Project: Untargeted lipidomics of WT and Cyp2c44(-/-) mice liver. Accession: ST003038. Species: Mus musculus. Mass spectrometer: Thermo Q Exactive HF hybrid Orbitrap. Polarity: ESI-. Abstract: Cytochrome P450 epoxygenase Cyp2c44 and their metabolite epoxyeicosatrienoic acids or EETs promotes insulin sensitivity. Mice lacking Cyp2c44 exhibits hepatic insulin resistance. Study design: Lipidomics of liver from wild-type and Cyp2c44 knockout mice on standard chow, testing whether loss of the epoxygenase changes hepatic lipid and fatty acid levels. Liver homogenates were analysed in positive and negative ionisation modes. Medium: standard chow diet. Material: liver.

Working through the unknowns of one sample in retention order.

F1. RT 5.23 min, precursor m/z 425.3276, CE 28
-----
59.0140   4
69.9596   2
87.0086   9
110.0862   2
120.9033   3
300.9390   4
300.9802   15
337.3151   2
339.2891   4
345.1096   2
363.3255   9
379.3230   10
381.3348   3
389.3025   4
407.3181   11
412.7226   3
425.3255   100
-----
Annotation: Tentative composition C25H45O5-. This scan alone may not settle the call.

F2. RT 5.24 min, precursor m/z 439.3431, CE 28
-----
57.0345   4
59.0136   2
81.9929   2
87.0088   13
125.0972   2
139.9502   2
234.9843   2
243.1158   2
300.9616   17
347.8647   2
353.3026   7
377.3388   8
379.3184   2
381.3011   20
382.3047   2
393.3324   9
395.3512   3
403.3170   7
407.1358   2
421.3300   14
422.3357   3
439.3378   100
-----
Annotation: Low-mass fragments fit 125.0972 C8H13O-, 87.0088 C3H3O3-, 59.0136 C2H3O2-, 57.0345 C3H5O-. No formula scored well. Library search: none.

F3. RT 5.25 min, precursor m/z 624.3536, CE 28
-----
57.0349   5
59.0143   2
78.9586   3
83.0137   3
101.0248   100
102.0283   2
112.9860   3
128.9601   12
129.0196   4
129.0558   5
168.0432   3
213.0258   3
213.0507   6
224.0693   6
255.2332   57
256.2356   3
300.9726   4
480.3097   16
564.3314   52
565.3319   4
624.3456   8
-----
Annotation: A weak lead: PC 20:1;O, C28H54NO9P, [M+HCOO]-. Confidence 0.61.
Annotated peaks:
- m/z 57.0349 C3H5O-
- m/z 101.0248 C4H5O3-
- m/z 129.0558 C6H9O3-
- m/z 224.0693 C7H15NO5P-
- m/z 255.2332 C16H31O2-
- m/z 480.3097 C23H47NO7P- (loss of C6H8O4)
- m/z 564.3314 C27H51NO9P- (loss of C2H4O2)
- m/z 624.3456 C29H55NO11P- precursor

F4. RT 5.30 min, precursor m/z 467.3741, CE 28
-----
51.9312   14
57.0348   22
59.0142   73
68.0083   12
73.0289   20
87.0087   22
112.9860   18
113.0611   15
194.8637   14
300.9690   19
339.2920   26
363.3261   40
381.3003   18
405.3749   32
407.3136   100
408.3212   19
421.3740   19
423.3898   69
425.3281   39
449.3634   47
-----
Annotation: Precursor loses H2O to 449.3634, C3H6 to 425.3281. Low-mass fragments fit 113.0611 C6H9O2-, 87.0087 C3H3O3-, 59.0142 C2H3O2-, 57.0348 C3H5O-. No formula scored well. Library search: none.

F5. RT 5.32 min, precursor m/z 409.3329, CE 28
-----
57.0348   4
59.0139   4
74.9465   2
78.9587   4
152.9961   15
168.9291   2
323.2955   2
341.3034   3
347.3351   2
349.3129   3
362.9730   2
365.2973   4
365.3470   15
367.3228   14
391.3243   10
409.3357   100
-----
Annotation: Precursor loses C2H2O to 367.3228, C2H4O2 to 349.3129. Low-mass fragments fit 59.0139 C2H3O2-, 57.0348 C3H5O-. No formula scored well. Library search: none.

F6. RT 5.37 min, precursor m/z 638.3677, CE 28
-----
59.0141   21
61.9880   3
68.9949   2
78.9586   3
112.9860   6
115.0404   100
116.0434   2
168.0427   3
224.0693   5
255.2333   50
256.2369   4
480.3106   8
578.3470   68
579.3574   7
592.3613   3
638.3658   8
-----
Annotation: Tentative composition C30H57NO11P-. Likely class: Glycerophospholipids. Confidence 0.82.
Annotated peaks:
- m/z 59.0141 C2H3O2-
- m/z 115.0404 C5H7O3-
- m/z 224.0693 C7H15NO5P-
- m/z 255.2333 C16H31O2-
- m/z 480.3106 C23H47NO7P- (loss of C7H10O4)
- m/z 578.3470 C28H53NO9P- (loss of C2H4O2)
- m/z 638.3658 C30H57NO11P- precursor

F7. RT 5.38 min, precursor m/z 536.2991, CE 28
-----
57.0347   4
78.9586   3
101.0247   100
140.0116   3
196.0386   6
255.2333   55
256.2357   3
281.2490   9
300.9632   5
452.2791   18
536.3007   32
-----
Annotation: Probably PE 20:1;O, C25H48NO9P, as [M-H]-. Confidence 0.78.
Annotated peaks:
- m/z 101.0247 C4H5O3-
- m/z 196.0386 C5H11NO5P-
- m/z 255.2333 C16H31O2-
- m/z 281.2490 C18H33O2-
- m/z 452.2791 C21H43NO7P- (loss of C4H4O2)
- m/z 536.3007 C25H47NO9P- precursor

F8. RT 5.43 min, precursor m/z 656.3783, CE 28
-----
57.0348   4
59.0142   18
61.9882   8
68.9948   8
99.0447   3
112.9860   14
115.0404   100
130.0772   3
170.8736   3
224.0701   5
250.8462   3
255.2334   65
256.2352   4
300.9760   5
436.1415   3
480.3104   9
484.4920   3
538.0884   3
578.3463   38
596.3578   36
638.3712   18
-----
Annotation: Tentative composition C30H59NO12P-. This ion alone may not settle the call. Confidence 0.56.
Annotated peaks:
- m/z 59.0142 C2H3O2-
- m/z 115.0404 C5H7O3-
- m/z 224.0701 C7H15NO5P-
- m/z 255.2334 C16H31O2-
- m/z 480.3104 C23H47NO7P- (loss of C7H12O5)
- m/z 578.3463 C28H53NO9P- (loss of C2H6O3)
- m/z 596.3578 C28H55NO10P- (loss of C2H4O2)

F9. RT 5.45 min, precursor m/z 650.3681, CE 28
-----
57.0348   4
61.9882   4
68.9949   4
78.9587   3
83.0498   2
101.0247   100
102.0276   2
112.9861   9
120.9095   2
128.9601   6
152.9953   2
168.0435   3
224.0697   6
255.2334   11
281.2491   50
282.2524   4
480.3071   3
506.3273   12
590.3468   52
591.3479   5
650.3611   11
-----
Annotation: A weak lead: PC 22:2;O, C30H56NO9P, [M+HCOO]-. Confidence 0.69.
Annotated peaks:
- m/z 101.0247 C4H5O3-
- m/z 224.0697 C7H15NO5P-
- m/z 255.2334 C16H31O2-
- m/z 281.2491 C18H33O2-
- m/z 506.3273 C25H49NO7P- (loss of C6H8O4)
- m/z 590.3468 C29H53NO9P- (loss of C2H4O2)
- m/z 650.3611 C31H57NO11P- precursor

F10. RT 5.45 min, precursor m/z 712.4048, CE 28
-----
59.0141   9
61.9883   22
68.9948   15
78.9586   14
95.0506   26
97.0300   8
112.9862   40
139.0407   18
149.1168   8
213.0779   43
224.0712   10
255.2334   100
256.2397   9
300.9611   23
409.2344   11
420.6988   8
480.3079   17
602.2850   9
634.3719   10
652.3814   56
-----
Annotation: Tentative composition C33H63NO13P-. Confidence 0.75.
Annotated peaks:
- m/z 59.0141 C2H3O2-
- m/z 78.9586 O3P-
- m/z 95.0506 C6H7O-
- m/z 97.0300 C5H5O2-
- m/z 139.0407 C7H7O3-
- m/z 213.0779 C10H13O5-
- m/z 224.0712 C14H10NO2-
- m/z 255.2334 C16H31O2-
- m/z 300.9611 C6H6O12P-
- m/z 634.3719 C31H57NO10P- (loss of C2H6O3)
- m/z 652.3814 C31H59NO11P- (loss of C2H4O2)

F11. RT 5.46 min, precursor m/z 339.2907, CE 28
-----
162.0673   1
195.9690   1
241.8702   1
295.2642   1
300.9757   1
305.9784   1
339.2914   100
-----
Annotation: Tentative composition C21H39O3-.

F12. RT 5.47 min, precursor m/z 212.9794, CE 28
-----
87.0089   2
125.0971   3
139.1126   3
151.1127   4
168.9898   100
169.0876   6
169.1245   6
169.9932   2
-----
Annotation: [M-H]- of C4HF7O2; probably PFBA, O=C(O)C(F)(F)C(F)(F)C(F)(F)F or a near isomer. Likely class: Alkyl halides. Confidence 0.85.
Annotated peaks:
- m/z 168.9898 C3F7- (loss of CO2)
Candidates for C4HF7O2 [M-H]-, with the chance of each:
- PFBA, O=C(O)C(F)(F)C(F)(F)C(F)(F)F, p=0.49
- something else, p=0.51

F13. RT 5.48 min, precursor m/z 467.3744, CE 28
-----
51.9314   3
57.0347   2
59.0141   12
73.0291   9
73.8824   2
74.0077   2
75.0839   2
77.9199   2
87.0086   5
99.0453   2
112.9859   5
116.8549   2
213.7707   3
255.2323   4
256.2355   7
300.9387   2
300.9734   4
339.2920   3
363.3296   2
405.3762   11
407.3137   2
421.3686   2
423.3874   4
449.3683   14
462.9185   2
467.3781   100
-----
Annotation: Precursor loses CH2O2 to 421.3686. Low-mass fragments fit 99.0453 C5H7O2-, 87.0086 C3H3O3-, 73.0291 C3H5O2-, 59.0141 C2H3O2-, 57.0347 C3H5O-. No formula scored well. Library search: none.

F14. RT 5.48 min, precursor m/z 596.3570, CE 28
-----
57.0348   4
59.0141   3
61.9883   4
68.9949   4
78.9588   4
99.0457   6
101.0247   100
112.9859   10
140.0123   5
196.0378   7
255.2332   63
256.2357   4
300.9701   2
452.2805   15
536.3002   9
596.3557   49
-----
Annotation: Low-mass fragments fit 101.0247 C4H5O3-, 99.0457 C5H7O2-. No formula scored well. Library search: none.

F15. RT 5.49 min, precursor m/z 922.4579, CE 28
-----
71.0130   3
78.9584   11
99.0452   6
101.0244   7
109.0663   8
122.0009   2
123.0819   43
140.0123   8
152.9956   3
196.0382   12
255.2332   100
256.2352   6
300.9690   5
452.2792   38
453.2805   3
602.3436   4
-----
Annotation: Low-mass fragments fit 123.0819 C8H11O-, 109.0663 C7H9O-, 101.0244 C4H5O3-, 99.0452 C5H7O2-. No formula scored well. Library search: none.

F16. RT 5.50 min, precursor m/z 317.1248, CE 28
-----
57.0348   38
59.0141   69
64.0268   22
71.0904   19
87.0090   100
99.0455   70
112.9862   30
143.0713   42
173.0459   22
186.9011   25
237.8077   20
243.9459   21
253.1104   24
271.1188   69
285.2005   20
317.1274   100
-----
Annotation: Precursor loses CH2O2 to 271.1188. Ranked ion formulas (unconfirmed): C14H21O8-, score 0.91. Under C14H21O8-: fragments: 271.1188 C13H19O6-, 173.0459 C7H9O5-, 143.0713 C7H11O3-, 99.0455 C5H7O2-, 87.0090 C3H3O3-, 59.0141 C2H3O2-, 57.0348 C3H5O-. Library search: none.

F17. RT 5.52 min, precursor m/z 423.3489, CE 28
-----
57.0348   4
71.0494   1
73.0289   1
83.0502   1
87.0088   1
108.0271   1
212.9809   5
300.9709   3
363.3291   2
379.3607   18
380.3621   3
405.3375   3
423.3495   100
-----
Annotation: Composition C26H47O4-; not identified further. This scan alone may not settle the call.

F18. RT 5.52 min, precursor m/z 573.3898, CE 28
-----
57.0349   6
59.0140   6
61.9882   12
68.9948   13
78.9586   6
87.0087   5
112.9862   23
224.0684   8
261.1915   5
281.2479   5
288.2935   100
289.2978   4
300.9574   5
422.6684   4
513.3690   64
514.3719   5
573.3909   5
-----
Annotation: Precursor loses C2H4O2 to 513.3690. Low-mass fragments fit 87.0087 C3H3O3-, 59.0140 C2H3O2-, 57.0349 C3H5O-. No formula scored well. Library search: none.

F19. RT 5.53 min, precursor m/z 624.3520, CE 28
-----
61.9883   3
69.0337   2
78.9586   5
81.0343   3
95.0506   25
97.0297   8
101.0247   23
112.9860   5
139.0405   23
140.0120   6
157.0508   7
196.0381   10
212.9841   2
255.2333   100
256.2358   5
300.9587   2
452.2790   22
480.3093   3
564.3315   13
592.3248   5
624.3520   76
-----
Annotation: A weak lead: PC 20:1;O, C28H54NO9P, [M+HCOO]-. This scan alone may not settle the call. Confidence 0.56.
Annotated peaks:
- m/z 78.9586 O3P-
- m/z 95.0506 C6H7O-
- m/z 97.0297 C5H5O2-
- m/z 101.0247 C4H5O3-
- m/z 139.0405 C7H7O3-
- m/z 140.0120 C2H7NO4P-
- m/z 157.0508 C7H9O4-
- m/z 196.0381 C5H11NO5P-
- m/z 255.2333 C16H31O2-
- m/z 452.2790 C21H43NO7P- (loss of C8H12O4)
- m/z 564.3315 C27H51NO9P- (loss of C2H4O2)
- m/z 592.3248 C28H51NO10P- (loss of CH4O)
- m/z 624.3520 C29H55NO11P- precursor
